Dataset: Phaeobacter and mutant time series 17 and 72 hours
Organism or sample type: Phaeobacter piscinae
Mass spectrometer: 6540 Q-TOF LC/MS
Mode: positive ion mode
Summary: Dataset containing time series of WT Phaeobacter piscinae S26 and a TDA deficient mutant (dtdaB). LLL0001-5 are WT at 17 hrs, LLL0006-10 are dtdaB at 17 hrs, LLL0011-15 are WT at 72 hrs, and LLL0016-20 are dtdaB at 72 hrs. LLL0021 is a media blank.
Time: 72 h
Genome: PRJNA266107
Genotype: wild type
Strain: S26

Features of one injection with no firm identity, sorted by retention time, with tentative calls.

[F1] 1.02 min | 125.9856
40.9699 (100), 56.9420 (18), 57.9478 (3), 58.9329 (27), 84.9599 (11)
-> Likely inorganic or metal-containing ion. A better scan would help confirm this.

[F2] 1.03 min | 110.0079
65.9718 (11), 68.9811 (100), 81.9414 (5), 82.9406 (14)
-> Likely inorganic or metal-containing ion.

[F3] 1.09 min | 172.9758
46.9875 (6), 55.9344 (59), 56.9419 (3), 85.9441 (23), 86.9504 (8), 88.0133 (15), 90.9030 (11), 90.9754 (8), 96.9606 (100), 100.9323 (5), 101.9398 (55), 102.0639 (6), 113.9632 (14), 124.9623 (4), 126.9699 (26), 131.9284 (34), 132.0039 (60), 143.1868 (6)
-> Likely inorganic or metal-containing ion.

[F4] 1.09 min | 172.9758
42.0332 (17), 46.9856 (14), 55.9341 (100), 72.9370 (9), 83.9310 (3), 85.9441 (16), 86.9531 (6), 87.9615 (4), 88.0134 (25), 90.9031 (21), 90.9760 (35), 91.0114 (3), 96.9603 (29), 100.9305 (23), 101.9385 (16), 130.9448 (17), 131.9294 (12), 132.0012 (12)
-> Likely inorganic or metal-containing ion.

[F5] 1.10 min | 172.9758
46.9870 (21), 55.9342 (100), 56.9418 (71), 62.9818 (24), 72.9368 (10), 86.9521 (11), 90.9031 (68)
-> Likely inorganic or metal-containing ion.

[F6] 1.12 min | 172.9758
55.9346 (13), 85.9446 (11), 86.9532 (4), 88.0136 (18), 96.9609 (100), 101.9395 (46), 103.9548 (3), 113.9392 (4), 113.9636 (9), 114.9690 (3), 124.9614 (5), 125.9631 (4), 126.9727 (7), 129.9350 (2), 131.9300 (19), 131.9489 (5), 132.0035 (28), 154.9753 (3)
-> Likely inorganic or metal-containing ion.

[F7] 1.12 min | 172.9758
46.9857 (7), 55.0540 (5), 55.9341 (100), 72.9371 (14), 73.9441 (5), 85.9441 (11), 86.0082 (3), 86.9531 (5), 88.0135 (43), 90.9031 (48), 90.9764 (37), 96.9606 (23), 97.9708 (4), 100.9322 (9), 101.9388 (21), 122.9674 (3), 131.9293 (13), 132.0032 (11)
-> Likely inorganic or metal-containing ion.

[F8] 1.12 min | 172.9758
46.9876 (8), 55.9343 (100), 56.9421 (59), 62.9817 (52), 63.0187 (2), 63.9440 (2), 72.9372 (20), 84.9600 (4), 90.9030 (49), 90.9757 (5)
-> Likely inorganic or metal-containing ion.

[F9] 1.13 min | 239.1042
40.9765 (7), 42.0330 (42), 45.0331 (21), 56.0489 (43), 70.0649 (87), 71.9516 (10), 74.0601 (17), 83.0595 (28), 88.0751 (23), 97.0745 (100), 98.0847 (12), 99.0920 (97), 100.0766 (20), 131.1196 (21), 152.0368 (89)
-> [M+H]+ of C8H18N2O4S: 4-(2-Hydroxyethyl)-1-piperazineethanesulfonic acid, O=S(=O)(O)CCN1CCN(CCO)CC1. Likely class: Diazinanes.
Possible structures for C8H18N2O4S [M+H]+ (probability): 4-(2-Hydroxyethyl)-1-piperazineethanesulfonic acid, O=S(=O)(O)CCN1CCN(CCO)CC1, p=97%; none of these, p=3%
Peak formulas, by exact mass: 152.0368: C4H10NO3S+ loss of C4H9NO; 100.0766: C5H10NO+; 99.0920: C5H11N2+; 88.0751: C4H10NO+; 83.0595: C4H7N2+; 74.0601: C3H8NO+; 70.0649: C4H8N+; 56.0489: C3H6N+; 45.0331: C2H5O+; 42.0330: C2H4N+

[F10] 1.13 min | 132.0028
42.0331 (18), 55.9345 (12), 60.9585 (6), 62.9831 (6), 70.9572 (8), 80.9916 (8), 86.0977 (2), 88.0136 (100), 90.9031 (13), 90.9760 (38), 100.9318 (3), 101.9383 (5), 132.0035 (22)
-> Reads as salt cluster ion (C3H4NO2Na2+). A better scan would help confirm this.

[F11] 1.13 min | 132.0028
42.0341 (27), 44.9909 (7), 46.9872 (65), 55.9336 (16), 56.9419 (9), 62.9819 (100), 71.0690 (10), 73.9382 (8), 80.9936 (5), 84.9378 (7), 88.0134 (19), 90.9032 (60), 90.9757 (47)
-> Likely inorganic or metal-containing ion.

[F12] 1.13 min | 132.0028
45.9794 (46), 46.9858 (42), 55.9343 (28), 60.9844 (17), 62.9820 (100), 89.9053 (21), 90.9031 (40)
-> Likely inorganic or metal-containing ion.

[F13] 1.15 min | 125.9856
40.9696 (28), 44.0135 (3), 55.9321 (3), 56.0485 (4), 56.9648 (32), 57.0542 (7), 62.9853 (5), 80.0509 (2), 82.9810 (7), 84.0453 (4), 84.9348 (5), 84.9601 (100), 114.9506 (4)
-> Likely inorganic or metal-containing ion.

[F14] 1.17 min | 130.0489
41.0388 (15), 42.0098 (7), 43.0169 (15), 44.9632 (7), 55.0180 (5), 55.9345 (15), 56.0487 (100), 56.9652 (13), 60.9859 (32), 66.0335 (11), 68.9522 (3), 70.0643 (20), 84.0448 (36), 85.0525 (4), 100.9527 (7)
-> Likely formula C5H7NO3 ([M+H]+, ion C5H8NO3+). Likely class: Carboxylic acids and derivatives.
Possible structures for C5H7NO3 [M+H]+ (probability): Pyroglutamic acid, O=C1CCC(C(=O)O)N1, p=19%; none of these, p=81%
Peak formulas, by exact mass: 84.0448: C4H6NO+ loss of CH2O2; 66.0335: C4H4N+ loss of CH2O2 + H2O; 56.0487: C3H6N+ loss of C2H2O3; 55.0180: C3H3O+ loss of C2H5NO2; 43.0169: C2H3O+ loss of C3H5NO2; 41.0388: C3H5+ loss of C2H3NO3

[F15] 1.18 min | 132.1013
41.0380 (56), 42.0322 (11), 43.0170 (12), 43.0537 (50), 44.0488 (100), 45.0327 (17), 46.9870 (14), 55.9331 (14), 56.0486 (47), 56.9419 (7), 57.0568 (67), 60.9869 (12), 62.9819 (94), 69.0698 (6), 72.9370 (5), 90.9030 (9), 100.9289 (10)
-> [M+H]+ of C6H13NO2; a weak lead is Leucine, CC(C)CC(N)C(=O)O or something close to it. Likely class: Carboxylic acids and derivatives.
Possible structures for C6H13NO2 [M+H]+ (probability): Leucine, CC(C)CC(N)C(=O)O, p=63%; Isoleucine, CCC(C)C(N)C(=O)O, p=5%; none of these, p=32%
Peak formulas, by exact mass: 69.0698: C5H9+ loss of CH5NO2; 56.0486: C3H6N+ loss of C3H8O2; 45.0327: C2H5O+ loss of C4H9NO; 44.0488: C2H6N+ loss of C4H8O2; 43.0537: C3H7+ loss of C3H7NO2; 43.0170: C2H3O+ loss of C4H11NO; 41.0380: C3H5+ loss of C3H9NO2
